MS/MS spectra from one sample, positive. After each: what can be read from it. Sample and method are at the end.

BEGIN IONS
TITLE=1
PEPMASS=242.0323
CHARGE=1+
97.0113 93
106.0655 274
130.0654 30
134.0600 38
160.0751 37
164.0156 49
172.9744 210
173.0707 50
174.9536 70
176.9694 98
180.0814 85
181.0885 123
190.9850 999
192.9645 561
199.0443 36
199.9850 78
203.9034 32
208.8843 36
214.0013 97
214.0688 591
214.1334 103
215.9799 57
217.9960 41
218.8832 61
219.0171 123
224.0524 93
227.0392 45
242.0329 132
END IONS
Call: Reads as inorganic or metal-containing ion. This scan alone may not settle the call. RT = 142 s

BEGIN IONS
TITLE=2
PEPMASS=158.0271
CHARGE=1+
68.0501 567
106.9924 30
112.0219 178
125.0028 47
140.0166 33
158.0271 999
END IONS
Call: Likely formula C6H7NO2S ([M+H]+, ion C6H8NO2S+). RT = 142 s.
Peaks: 68.0501: C4H6N+ loss of C2H2O2S | 112.0219: C5H6NS+ loss of CH2O2 | 140.0166: C6H6NOS+ loss of H2O | 158.0271: C6H8NO2S+ (precursor)

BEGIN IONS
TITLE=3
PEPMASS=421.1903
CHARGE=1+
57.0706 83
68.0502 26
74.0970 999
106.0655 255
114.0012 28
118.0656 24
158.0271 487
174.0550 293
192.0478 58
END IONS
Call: Best ion formula, uncertain: C20H29N4O4S+. RT = 142 s.
Peaks: 57.0706: C4H9+ | 74.0970: C4H12N+ | 106.0655: C7H8N+ | 158.0271: C6H8NO2S+ | 174.0550: C10H8NO2+ | 192.0478: C10H10NOS+

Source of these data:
Mass spectrometer: Q Exactive HF
Preparation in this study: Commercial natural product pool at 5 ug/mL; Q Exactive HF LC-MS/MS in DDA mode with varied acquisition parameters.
Method: DDA, AGC target 5E5
Dose: 5 ug/mL
Material: commercial natural products pool
Title: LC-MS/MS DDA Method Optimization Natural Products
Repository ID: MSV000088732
